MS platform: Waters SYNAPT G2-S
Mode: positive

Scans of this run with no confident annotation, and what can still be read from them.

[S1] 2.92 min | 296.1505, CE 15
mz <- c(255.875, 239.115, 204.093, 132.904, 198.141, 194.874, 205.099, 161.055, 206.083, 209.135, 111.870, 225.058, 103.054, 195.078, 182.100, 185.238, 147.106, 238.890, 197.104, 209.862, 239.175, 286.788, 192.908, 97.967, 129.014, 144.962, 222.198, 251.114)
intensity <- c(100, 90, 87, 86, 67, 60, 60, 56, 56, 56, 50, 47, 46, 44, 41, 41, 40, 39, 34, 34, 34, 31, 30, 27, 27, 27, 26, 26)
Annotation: No confident match or formula.

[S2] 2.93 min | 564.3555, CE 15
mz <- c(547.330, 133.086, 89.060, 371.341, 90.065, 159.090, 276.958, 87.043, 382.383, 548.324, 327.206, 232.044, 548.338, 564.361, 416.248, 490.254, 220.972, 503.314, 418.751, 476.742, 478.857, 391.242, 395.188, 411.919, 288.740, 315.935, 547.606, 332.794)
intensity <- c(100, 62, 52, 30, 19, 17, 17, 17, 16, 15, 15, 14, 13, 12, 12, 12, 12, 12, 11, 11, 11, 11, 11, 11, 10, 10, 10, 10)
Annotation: Best ion formula, uncertain: C24H54NO13+.

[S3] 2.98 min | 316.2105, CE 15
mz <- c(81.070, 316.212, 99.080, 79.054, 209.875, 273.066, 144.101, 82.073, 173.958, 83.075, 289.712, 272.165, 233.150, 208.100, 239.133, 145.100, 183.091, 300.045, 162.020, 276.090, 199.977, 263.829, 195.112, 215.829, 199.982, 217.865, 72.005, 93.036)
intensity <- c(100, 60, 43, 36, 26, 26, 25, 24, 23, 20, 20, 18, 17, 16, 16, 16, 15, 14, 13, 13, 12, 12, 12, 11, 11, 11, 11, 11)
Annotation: Formula candidates: C16H30NO5+, score 0.22.

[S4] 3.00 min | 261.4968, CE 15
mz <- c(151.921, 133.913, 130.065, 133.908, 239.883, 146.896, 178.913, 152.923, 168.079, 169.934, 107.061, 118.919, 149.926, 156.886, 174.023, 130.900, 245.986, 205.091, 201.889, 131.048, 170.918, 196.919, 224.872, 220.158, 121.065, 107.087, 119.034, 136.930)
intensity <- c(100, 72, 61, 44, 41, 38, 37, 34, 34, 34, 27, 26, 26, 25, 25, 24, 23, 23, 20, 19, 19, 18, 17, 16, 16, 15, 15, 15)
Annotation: Unassigned. The spectrum may be mixed.

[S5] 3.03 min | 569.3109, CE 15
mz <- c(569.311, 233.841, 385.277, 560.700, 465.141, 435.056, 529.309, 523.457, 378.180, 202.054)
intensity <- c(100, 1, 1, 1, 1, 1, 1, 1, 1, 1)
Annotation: Best ion formula, uncertain: C24H50NaO13+. This ion alone may not settle the call.

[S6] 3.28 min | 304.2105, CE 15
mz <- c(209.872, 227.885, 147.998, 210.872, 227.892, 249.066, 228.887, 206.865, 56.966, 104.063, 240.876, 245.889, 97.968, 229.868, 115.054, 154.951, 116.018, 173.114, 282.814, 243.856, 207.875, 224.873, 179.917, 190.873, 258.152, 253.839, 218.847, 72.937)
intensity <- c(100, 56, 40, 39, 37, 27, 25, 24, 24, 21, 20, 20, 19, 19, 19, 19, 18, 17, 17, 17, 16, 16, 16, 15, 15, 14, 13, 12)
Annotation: Not annotated.

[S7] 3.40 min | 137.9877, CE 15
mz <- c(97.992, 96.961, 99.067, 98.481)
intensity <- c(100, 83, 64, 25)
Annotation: Likely inorganic or metal-containing ion. A better scan would help confirm this.

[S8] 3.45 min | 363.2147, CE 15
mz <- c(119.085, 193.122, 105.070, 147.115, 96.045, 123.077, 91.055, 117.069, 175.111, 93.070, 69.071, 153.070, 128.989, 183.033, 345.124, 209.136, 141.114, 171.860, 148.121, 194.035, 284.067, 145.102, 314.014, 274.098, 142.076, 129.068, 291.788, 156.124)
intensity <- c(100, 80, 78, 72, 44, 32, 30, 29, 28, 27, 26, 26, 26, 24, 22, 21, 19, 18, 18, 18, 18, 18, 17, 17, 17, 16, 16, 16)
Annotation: Best ion formula, uncertain: C21H31O5+. Much of the strong signal is not assigned to this ion.

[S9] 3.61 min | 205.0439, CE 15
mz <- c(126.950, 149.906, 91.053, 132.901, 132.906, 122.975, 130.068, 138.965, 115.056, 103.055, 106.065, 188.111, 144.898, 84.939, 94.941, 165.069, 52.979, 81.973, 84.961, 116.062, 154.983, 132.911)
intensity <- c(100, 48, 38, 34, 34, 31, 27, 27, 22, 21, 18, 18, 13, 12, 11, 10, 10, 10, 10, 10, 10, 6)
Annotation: Unassigned.

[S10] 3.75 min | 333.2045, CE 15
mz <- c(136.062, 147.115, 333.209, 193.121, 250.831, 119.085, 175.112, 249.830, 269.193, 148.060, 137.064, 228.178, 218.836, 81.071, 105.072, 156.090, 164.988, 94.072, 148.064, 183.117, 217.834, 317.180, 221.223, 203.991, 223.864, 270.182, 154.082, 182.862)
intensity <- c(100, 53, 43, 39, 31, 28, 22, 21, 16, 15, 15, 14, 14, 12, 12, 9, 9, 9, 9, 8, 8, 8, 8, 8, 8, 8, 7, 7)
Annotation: Best ion formula, uncertain: C20H29O4+. Much of the strong signal is not assigned to this ion.

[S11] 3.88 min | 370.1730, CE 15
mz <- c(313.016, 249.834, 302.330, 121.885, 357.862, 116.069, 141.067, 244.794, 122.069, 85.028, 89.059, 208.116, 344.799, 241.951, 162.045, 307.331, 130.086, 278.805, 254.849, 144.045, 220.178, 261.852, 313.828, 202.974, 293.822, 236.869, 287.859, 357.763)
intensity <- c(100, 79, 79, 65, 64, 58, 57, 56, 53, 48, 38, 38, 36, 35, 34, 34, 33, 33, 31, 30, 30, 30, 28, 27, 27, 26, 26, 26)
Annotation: Not annotated.

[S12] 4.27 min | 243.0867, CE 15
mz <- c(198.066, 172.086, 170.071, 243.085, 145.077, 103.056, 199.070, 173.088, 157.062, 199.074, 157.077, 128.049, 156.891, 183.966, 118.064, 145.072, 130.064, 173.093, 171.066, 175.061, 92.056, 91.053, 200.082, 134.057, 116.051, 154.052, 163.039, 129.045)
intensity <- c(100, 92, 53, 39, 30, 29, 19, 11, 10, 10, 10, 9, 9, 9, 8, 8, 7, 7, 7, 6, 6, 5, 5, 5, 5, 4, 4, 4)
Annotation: Losses from the precursor: CH3NO to 198.066.

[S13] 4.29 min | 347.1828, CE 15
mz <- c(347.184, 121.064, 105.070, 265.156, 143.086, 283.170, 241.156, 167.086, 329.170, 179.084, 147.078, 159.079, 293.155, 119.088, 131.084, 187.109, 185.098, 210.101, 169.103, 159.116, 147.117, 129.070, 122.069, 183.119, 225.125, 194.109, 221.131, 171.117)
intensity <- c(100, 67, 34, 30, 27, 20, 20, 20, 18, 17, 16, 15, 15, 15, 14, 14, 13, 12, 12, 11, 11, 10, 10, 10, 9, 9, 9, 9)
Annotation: The ion is C20H27O5+. A better scan would help confirm this.

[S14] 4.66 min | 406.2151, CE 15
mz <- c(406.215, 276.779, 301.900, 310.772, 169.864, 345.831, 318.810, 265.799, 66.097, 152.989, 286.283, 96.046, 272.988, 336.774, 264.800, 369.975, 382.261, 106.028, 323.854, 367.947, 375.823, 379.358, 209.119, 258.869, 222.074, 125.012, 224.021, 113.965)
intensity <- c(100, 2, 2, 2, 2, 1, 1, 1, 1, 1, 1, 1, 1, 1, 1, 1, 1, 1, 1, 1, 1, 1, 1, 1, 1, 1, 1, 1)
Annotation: Likely multiply charged ion. This ion alone may not settle the call.

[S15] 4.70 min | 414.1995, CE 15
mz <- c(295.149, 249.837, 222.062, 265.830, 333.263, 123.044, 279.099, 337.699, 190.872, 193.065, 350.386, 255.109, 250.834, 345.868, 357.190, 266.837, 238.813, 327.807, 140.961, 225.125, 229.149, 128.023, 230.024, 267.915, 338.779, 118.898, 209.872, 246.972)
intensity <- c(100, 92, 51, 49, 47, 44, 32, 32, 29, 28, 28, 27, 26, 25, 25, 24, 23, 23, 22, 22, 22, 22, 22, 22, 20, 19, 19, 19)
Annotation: Unknown.

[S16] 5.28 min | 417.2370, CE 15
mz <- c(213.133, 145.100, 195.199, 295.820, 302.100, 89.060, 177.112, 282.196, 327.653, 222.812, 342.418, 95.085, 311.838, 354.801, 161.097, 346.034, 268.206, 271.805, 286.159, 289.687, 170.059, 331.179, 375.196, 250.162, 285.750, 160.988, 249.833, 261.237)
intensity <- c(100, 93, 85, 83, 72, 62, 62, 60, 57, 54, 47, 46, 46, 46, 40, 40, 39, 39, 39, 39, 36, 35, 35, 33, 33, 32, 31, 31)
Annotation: Unassigned.

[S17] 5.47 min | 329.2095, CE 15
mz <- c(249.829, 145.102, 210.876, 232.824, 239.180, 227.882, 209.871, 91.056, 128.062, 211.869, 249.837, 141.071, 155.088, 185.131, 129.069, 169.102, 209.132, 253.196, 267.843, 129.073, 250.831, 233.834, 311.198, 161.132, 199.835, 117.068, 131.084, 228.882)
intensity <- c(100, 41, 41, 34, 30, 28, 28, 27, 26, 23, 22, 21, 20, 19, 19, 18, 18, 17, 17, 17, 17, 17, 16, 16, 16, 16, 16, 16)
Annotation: Unknown.

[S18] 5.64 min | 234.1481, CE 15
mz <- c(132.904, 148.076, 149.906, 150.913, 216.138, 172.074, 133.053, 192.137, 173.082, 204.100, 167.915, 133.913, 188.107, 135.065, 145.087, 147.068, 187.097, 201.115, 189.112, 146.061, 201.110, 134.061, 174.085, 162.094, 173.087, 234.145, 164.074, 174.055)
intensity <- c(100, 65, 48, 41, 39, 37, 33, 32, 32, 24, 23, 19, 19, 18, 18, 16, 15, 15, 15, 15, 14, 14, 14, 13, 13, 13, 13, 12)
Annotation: Best ion formula, uncertain: C14H20NO2+. This ion alone may not settle the call. Much of the strong signal is not assigned to this ion.

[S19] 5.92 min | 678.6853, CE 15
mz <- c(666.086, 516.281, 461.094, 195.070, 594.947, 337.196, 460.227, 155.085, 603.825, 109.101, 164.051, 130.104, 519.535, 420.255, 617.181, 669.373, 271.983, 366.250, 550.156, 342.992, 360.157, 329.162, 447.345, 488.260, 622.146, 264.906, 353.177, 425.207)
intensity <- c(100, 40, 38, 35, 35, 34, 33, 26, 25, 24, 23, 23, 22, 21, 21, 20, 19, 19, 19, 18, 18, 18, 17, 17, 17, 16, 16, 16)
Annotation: Unknown. The spectrum may be mixed.
